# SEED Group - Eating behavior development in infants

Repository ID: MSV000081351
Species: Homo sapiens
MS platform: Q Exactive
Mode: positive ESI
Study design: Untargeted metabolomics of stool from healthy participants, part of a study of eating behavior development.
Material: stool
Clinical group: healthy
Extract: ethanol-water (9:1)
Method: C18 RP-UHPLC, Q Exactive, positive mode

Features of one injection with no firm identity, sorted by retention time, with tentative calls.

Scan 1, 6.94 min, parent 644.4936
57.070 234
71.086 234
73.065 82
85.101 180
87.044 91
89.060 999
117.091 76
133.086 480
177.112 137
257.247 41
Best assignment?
Tentatively CCCCCCCCCCCCOCCOCCOCCOCCOCCOCCOCCOCCOCCOCCO or a related isomer (C32H66O11, [M+NH4]+). Class: Organooxygen compounds. Estimated probability 0.54.
Peak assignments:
257.247 C16H33O2+
177.112 C8H17O4+
133.086 C6H13O3+
117.091 C6H13O2+
89.060 C4H9O2+
87.044 C4H7O2+
85.101 C6H13+
73.065 C4H9O+
71.086 C5H11+
57.070 C4H9+
Ranked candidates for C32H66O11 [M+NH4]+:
CCCCCCCCCCCCOCCOCCOCCOCCOCCOCCOCCOCCOCCOCCO: 0.54
other: 0.46

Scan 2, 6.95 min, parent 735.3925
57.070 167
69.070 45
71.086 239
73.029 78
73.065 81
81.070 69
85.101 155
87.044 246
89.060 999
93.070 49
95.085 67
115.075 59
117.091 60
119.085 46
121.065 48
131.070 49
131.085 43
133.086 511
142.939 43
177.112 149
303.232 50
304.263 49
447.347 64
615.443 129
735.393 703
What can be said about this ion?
Formula candidates: C39H59O13+ (score 0.61, explains 92%). If right, neutral C39H58O13, [M+H]+. If C39H59O13+: assigned ions: 447.347 C28H47O4+, 303.232 C20H31O2+, 177.112 C8H17O4+, 133.086 C6H13O3+, 131.085 C10H11+, 131.070 C6H11O3+, 121.065 C8H9O+, 119.085 C9H11+, 117.091 C6H13O2+, 115.075 C6H11O2+, 95.085 C7H11+, 93.070 C7H9+, 89.060 C4H9O2+, 87.044 C4H7O2+, 85.101 C6H13+, 81.070 C6H9+, 73.065 C4H9O+, 73.029 C3H5O2+, 71.086 C5H11+, 69.070 C5H9+, 57.070 C4H9+.

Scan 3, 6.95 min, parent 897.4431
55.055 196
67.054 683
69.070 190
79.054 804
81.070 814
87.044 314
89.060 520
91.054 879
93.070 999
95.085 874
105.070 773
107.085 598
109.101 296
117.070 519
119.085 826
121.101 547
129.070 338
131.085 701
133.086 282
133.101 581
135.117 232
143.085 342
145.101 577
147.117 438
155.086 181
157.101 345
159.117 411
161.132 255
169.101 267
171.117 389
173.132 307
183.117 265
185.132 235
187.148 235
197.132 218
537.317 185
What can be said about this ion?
Small ions: 173.132 C13H17+, 171.117 C13H15+, 169.101 C13H13+, 161.132 C12H17+, 159.117 C12H15+, 157.101 C12H13+, 155.086 C12H11+, 147.117 C11H15+, 145.101 C11H13+, 143.085 C11H11+, 135.117 C10H15+, 133.101 C10H13+, 133.086 C6H13O3+, 131.085 C10H11+, 129.070 C10H9+, 119.085 C9H11+, 117.070 C9H9+, 109.101 C8H13+, 107.085 C8H11+, 105.070 C8H9+, 95.085 C7H11+, 93.070 C7H9+, 91.054 C7H7+, 89.060 C4H9O2+, 87.044 C4H7O2+, 81.070 C6H9+, 79.054 C6H7+, 69.070 C5H9+, 67.054 C5H7+, 55.055 C4H7+.

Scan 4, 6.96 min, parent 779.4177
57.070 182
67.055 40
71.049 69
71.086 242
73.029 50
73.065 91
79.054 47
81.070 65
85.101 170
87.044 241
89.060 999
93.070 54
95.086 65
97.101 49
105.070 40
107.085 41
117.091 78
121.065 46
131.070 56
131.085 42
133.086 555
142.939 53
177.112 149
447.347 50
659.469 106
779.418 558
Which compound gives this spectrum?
Small ions: 133.086 C6H13O3+, 131.070 C6H11O3+, 95.086 C7H11+, 93.070 C7H9+, 89.060 C4H9O2+, 87.044 C4H7O2+, 85.101 C6H13+, 81.070 C6H9+, 73.065 C4H9O+, 71.086 C5H11+, 71.049 C4H7O+, 57.070 C4H9+.

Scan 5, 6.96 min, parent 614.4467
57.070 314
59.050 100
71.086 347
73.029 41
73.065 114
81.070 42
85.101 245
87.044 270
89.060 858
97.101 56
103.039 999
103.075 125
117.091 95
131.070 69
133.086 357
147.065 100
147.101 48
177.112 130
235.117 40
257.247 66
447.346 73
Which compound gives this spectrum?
Likely CCCCCCCCCCCCOCCOCCOCCOCCOCCOCCOCCOCCOCC(=O)O or a close isomer (C30H60O11, [M+NH4]+). Class: Carboxylic acids and derivatives. Estimated probability 0.72.
Peak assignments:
257.247 C16H33O2+
235.117 C10H19O6+
177.112 C8H17O4+
147.101 C7H15O3+
147.065 C6H11O4+
133.086 C6H13O3+
131.070 C6H11O3+
117.091 C6H13O2+
103.075 C5H11O2+
103.039 C4H7O3+
97.101 C7H13+
89.060 C4H9O2+
87.044 C4H7O2+
85.101 C6H13+
81.070 C6H9+
73.065 C4H9O+
73.029 C3H5O2+
71.086 C5H11+
59.050 C3H7O+
57.070 C4H9+
Ranked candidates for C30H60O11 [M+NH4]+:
CCCCCCCCCCCCOCCOCCOCCOCCOCCOCCOCCOCCOCC(=O)O: 0.72
other: 0.28

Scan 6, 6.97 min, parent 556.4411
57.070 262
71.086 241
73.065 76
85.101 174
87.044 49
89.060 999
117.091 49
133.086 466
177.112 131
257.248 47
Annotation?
Likely Octaethylene glycol monododecyl ether, CCCCCCCCCCCCOCCOCCOCCOCCOCCOCCOCCOCCO or a close isomer (C28H58O9, [M+NH4]+). Class: Organooxygen compounds. Estimated probability 0.74.
Peak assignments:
257.248 C16H33O2+
177.112 C8H17O4+
133.086 C6H13O3+
117.091 C6H13O2+
89.060 C4H9O2+
87.044 C4H7O2+
85.101 C6H13+
73.065 C4H9O+
71.086 C5H11+
57.070 C4H9+
Ranked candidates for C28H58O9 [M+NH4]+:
Octaethylene glycol monododecyl ether, CCCCCCCCCCCCOCCOCCOCCOCCOCCOCCOCCOCCO: 0.74
other: 0.26

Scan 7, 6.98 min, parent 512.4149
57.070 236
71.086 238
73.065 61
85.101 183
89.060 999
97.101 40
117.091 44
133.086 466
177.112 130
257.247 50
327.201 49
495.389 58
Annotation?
Tentatively Dodecylheptaglycol, CCCCCCCCCCCCOCCOCCOCCOCCOCCOCCOCCO or a related isomer (C26H54O8, [M+NH4]+). Class: Organooxygen compounds. Estimated probability 0.54.
Peak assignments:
495.389 C26H55O8+ loss of NH3
327.201 C14H31O8+
257.247 C16H33O2+
177.112 C8H17O4+
133.086 C6H13O3+
117.091 C6H13O2+
97.101 C7H13+
89.060 C4H9O2+
85.101 C6H13+
73.065 C4H9O+
71.086 C5H11+
57.070 C4H9+
Ranked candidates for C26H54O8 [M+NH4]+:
Dodecylheptaglycol, CCCCCCCCCCCCOCCOCCOCCOCCOCCOCCOCCO: 0.54
other: 0.46

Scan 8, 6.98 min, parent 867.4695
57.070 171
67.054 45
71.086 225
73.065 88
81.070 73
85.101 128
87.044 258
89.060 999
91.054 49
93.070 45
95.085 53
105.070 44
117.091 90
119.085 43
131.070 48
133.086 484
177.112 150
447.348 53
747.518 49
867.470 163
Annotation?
Best ion formula, uncertain: C40H78NaO14P2+. This ion alone may not settle the call. Estimated probability 0.61.
Peak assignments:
867.470 precursor
177.112 C8H17O4+
133.086 C6H13O3+
131.070 C6H11O3+
119.085 C9H11+
117.091 C6H13O2+
105.070 C8H9+
95.085 C7H11+
93.070 C7H9+
91.054 C7H7+
89.060 C4H9O2+
87.044 C4H7O2+
85.101 C6H13+
81.070 C6H9+
73.065 C4H9O+
71.086 C5H11+
67.054 C5H7+
57.070 C4H9+

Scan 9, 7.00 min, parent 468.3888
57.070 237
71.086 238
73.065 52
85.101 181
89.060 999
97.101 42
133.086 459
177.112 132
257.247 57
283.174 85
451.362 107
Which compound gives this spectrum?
Tentatively Hexaethylene glycol monododecyl ether, CCCCCCCCCCCCOCCOCCOCCOCCOCCOCCO or a related isomer (C24H50O7, [M+NH4]+). Class: Organooxygen compounds. Estimated probability 0.57.
Peak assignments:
451.362 C24H51O7+ loss of NH3
283.174 C12H27O7+
257.247 C16H33O2+
97.101 C7H13+
85.101 C6H13+
73.065 C4H9O+
71.086 C5H11+
57.070 C4H9+
Ranked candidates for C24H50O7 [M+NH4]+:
Hexaethylene glycol monododecyl ether, CCCCCCCCCCCCOCCOCCOCCOCCOCCOCCO: 0.57
other: 0.43

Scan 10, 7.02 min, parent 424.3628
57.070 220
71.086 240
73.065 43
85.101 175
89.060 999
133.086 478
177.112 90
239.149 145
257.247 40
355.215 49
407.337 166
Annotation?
Tentatively Laureth-5, CCCCCCCCCCCCOCCOCCOCCOCCOCCO or a related isomer (C22H46O6, [M+NH4]+). Class: Organooxygen compounds. Estimated probability 0.69.
Peak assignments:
407.337 C22H47O6+ loss of NH3
239.149 C10H23O6+
85.101 C6H13+
73.065 C4H9O+
71.086 C5H11+
57.070 C4H9+
Ranked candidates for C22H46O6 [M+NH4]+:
Laureth-5, CCCCCCCCCCCCOCCOCCOCCOCCOCCO: 0.69
CCCCCC(C)CCCCCOCCOCCOCCOCCOCCO: 0.07
CCCCCCCCC(C)CCOCCOCCOCCOCCOCCO: 0.06
CCCCCCC(C)CCCCOCCOCCOCCOCCOCCO: 0.03
other: 0.15

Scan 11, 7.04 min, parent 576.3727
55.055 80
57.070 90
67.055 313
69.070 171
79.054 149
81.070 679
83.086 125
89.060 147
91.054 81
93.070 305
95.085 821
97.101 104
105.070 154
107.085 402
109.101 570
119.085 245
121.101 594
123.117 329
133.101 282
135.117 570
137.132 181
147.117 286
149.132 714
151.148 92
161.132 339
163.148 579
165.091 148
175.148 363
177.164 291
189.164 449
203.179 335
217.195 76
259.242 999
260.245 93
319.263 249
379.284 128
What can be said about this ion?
C29H54NO10+; most likely C29H50O10 as [M+NH4]+. No structure assigned. Estimated probability 0.77.
Peak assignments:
379.284 C23H39O4+
319.263 C21H35O2+
259.242 C19H31+
217.195 C16H25+
203.179 C15H23+
189.164 C14H21+
177.164 C13H21+
175.148 C13H19+
165.091 C10H13O2+
163.148 C12H19+
161.132 C12H17+
151.148 C11H19+
149.132 C11H17+
147.117 C11H15+
137.132 C10H17+
135.117 C10H15+
133.101 C10H13+
123.117 C9H15+
119.085 C9H11+
109.101 C8H13+
107.085 C8H11+
105.070 C8H9+
97.101 C7H13+
95.085 C7H11+
93.070 C7H9+
91.054 C7H7+
89.060 C4H9O2+
83.086 C6H11+
81.070 C6H9+
79.054 C6H7+
69.070 C5H9+
67.055 C5H7+
57.070 C4H9+
55.055 C4H7+

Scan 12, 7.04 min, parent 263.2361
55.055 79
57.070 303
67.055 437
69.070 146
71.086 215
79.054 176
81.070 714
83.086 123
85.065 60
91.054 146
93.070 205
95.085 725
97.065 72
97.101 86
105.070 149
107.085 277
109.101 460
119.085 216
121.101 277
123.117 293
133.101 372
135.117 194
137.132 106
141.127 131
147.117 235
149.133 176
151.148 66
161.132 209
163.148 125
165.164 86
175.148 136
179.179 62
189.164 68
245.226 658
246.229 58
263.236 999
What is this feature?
Ion formula C18H31O+; adduct and structure open. Class: Fatty Acyls. Estimated probability 1.00.
Peak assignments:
263.236 precursor
245.226 C18H29+ loss of H2O
189.164 C14H21+ loss of C4H10O
179.179 C13H23+ loss of C5H8O
175.148 C13H19+ loss of C5H12O
165.164 C12H21+ loss of C6H10O
163.148 C12H19+
161.132 C12H17+
151.148 C11H19+
149.133 C11H17+
147.117 C11H15+
141.127 C9H17O+
137.132 C10H17+
135.117 C10H15+
133.101 C10H13+
123.117 C9H15+
119.085 C9H11+
109.101 C8H13+
107.085 C8H11+
105.070 C8H9+
97.101 C7H13+
97.065 C6H9O+
95.085 C7H11+
93.070 C7H9+
91.054 C7H7+
85.065 C5H9O+
83.086 C6H11+
81.070 C6H9+
79.054 C6H7+
71.086 C5H11+
69.070 C5H9+
67.055 C5H7+
57.070 C4H9+
55.055 C4H7+

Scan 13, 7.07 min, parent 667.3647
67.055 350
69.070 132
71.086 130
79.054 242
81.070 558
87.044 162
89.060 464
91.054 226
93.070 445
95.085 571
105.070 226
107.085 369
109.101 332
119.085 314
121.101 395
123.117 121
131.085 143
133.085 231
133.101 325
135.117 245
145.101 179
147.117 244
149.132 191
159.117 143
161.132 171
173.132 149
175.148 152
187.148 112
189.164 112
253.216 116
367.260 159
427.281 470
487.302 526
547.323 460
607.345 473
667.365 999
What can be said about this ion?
Precursor loses C2H4O2 to 607.345, C6H12O6 to 487.302. Small ions: 173.132 C13H17+, 161.132 C12H17+, 159.117 C12H15+, 149.132 C11H17+, 147.117 C11H15+, 145.101 C11H13+, 135.117 C10H15+, 133.101 C10H13+, 131.085 C10H11+, 123.117 C9H15+, 119.085 C9H11+, 109.101 C8H13+, 107.085 C8H11+, 105.070 C8H9+, 95.085 C7H11+, 93.070 C7H9+, 91.054 C7H7+, 89.060 C4H9O2+, 87.044 C4H7O2+, 81.070 C6H9+, 79.054 C6H7+, 71.086 C5H11+, 69.070 C5H9+, 67.055 C5H7+. Formula candidates: C33H56NaO12+ (score 0.20, explains 100%).

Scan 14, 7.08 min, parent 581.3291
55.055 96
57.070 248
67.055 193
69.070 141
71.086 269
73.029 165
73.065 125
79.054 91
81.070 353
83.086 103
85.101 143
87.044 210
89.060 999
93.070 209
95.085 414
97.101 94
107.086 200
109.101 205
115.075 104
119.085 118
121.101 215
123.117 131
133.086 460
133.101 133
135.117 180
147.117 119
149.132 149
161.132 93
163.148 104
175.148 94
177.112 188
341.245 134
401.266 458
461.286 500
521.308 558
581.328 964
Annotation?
Best ion formula, uncertain: C29H50NaO10+. This ion alone may not settle the call. Estimated probability 0.75.
Peak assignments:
581.328 precursor
521.308 C27H46NaO8+ loss of C2H4O2
461.286 C25H42NaO6+
401.266 C23H38NaO4+
341.245 C21H34NaO2+
177.112 C8H17O4+
175.148 C13H19+
163.148 C12H19+
161.132 C12H17+
149.132 C11H17+
147.117 C11H15+
135.117 C10H15+
133.101 C10H13+
133.086 C6H13O3+
123.117 C9H15+
119.085 C9H11+
115.075 C6H11O2+
109.101 C8H13+
107.086 C8H11+
97.101 C7H13+
95.085 C7H11+
93.070 C7H9+
89.060 C4H9O2+
87.044 C4H7O2+
85.101 C6H13+
83.086 C6H11+
81.070 C6H9+
79.054 C6H7+
73.065 C4H9O+
73.029 C3H5O2+
71.086 C5H11+
69.070 C5H9+
67.055 C5H7+
57.070 C4H9+
55.055 C4H7+

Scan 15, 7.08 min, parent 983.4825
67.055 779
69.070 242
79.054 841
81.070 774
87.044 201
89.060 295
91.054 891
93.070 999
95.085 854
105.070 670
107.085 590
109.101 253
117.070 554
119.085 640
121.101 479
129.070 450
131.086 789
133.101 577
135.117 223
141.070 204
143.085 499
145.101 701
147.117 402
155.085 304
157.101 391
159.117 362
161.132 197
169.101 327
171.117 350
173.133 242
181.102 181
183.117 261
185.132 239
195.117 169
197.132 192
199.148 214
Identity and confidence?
Small ions: 173.133 C13H17+, 171.117 C13H15+, 169.101 C13H13+, 161.132 C12H17+, 159.117 C12H15+, 157.101 C12H13+, 155.085 C12H11+, 147.117 C11H15+, 145.101 C11H13+, 143.085 C11H11+, 141.070 C11H9+, 135.117 C10H15+, 133.101 C10H13+, 131.086 C10H11+, 129.070 C10H9+, 119.085 C9H11+, 117.070 C9H9+, 109.101 C8H13+, 107.085 C8H11+, 105.070 C8H9+, 95.085 C7H11+, 93.070 C7H9+, 91.054 C7H7+, 89.060 C4H9O2+, 87.044 C4H7O2+, 81.070 C6H9+, 79.054 C6H7+, 69.070 C5H9+, 67.055 C5H7+.

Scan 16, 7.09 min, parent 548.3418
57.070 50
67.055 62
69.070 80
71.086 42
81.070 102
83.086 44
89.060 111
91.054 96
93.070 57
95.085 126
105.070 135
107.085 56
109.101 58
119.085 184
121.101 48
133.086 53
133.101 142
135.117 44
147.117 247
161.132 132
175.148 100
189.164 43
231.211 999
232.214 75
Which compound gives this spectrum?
Best ion formula, uncertain: C27H50NO10+. Estimated probability 0.56.
Peak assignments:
231.211 C17H27+
189.164 C14H21+
175.148 C13H19+
161.132 C12H17+
147.117 C11H15+
135.117 C10H15+
133.101 C10H13+
133.086 C6H13O3+
119.085 C9H11+
109.101 C8H13+
107.085 C8H11+
105.070 C8H9+
95.085 C7H11+
93.070 C7H9+
91.054 C7H7+
89.060 C4H9O2+
83.086 C6H11+
81.070 C6H9+
71.086 C5H11+
69.070 C5H9+
67.055 C5H7+
57.070 C4H9+
